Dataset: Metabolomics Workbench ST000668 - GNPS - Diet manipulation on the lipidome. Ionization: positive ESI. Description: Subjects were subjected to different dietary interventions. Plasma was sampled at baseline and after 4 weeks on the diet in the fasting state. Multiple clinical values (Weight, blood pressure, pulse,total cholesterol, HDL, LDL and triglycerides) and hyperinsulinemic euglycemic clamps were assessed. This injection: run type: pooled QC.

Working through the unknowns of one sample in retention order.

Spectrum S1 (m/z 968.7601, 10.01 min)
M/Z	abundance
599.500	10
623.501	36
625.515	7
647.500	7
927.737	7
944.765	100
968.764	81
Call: The ion is C63H102NO6+.

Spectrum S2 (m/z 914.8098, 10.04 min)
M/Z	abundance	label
88.114	13
601.514	7	C39H69O4+
603.531	100	C39H71O4+
615.493	5	C39H67O5+
849.687	7
885.666	9
885.754	19
897.747	16
Call: Tentative composition C58H108NO6+.

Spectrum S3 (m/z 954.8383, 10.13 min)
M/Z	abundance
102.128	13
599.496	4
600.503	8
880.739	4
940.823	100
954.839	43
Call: Tentative composition C61H112NO6+. A better scan would help confirm this. Some main peaks are unassigned, so the spectrum may be mixed.

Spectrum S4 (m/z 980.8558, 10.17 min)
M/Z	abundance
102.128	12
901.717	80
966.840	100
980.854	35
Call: Tentative composition C63H114NO6+. A better scan would help confirm this.

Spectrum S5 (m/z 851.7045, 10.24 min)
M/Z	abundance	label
547.467	13	C33H64NaO4+
549.483	23	C33H66NaO4+
551.499	4	C33H68NaO4+
573.483	21	C35H66NaO4+
575.498	17	C35H68NaO4+
577.511	2
601.514	12	C37H70NaO4+
603.527	1	C37H72NaO4+
829.717	1
846.747	2
851.704	100	C53H96NaO6+ precursor
Call: Ion C53H96NaO6+, likely [M+Na]+ of C53H96O6; structure open. Likely class: Glycerolipids.

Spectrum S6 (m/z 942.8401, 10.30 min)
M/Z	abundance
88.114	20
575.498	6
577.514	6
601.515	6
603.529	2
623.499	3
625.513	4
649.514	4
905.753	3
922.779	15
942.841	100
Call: Tentative composition C60H112NO6+. A better scan would help confirm this.

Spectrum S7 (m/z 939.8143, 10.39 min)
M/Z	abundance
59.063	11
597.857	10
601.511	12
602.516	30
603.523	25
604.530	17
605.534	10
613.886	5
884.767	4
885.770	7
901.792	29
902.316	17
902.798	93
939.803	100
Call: Tentative composition C59H107N2O6+. Another ion of the same compound would help confirm this.

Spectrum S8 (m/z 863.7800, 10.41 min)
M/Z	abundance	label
549.482	51	C30H65N2O6+
551.497	44
575.498	100	C32H67N2O6+
577.512	32	C32H69N2O6+
603.528	17	C34H71N2O6+
863.772	16	C53H103N2O6+ precursor
Call: Tentative composition C53H103N2O6+. Another ion of the same compound would help confirm this.

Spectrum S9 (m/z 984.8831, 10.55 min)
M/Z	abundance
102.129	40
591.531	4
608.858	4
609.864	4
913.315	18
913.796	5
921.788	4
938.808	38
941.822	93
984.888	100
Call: Tentative composition C63H118NO6+. A better scan would help confirm this. Some main peaks are unassigned, so the spectrum may be mixed.

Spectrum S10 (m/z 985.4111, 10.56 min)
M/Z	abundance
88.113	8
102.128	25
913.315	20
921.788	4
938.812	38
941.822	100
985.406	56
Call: Low-mass fragments fit 102.128 C6H16N+, 88.113 C5H14N+. Formula: undetermined. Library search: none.

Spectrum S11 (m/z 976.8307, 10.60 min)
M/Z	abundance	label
577.516	18	C37H69O4+
601.516	5	C39H69O4+
603.530	22	C39H71O4+
605.545	18	C39H73O4+
625.514	11
627.530	38	C41H71O4+
629.546	12	C41H73O4+
653.547	20	C43H73O4+
909.783	19	C59H105O6+ (loss of C4H5N)
926.809	100
976.824	47	C63H110NO6+ precursor
Call: The ion is C63H110NO6+.

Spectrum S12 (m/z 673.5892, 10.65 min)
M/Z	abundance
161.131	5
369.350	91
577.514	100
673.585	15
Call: Tentative composition C47H77O2+.

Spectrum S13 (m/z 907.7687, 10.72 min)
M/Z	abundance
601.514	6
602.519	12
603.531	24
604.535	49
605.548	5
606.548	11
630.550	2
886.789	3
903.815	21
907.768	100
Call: Tentative composition C57H104NaO6+.

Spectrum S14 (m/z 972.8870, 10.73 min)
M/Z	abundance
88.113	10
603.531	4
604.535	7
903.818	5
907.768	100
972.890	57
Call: Tentative composition C62H118NO6+. Some main peaks are unassigned, so the spectrum may be mixed.

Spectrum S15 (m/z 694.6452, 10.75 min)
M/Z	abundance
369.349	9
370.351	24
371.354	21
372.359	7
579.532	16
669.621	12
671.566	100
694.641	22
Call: The ion is C47H84NO2+. Some main peaks are unassigned, so the spectrum may be mixed.

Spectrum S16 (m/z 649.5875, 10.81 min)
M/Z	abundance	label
243.209	1	C18H27+
287.271	1
347.292	2	C23H39O2+
361.308	11	C24H41O2+
369.349	25	C27H45+
373.308	7	C25H41O2+
387.324	2	C26H43O2+
441.370	1	C30H49O2+
562.398	2
649.588	100	C45H77O2+ precursor
Call: A weak lead: CE 18:2, C45H76O2, [M+H]+.

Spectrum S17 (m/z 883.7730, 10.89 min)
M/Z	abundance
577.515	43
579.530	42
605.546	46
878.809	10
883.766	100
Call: Tentative composition C55H104NaO6+.

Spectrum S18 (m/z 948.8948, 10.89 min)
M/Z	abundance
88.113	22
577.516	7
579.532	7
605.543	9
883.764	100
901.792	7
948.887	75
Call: The ion is C60H118NO6+. A better scan would help confirm this. Some main peaks are unassigned, so the spectrum may be mixed.

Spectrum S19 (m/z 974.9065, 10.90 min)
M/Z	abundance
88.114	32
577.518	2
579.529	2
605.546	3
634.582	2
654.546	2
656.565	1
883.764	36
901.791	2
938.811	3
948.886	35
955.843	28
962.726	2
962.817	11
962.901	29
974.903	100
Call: Tentative composition C62H120NO6+. A better scan would help confirm this. Some main peaks are unassigned, so the spectrum may be mixed.
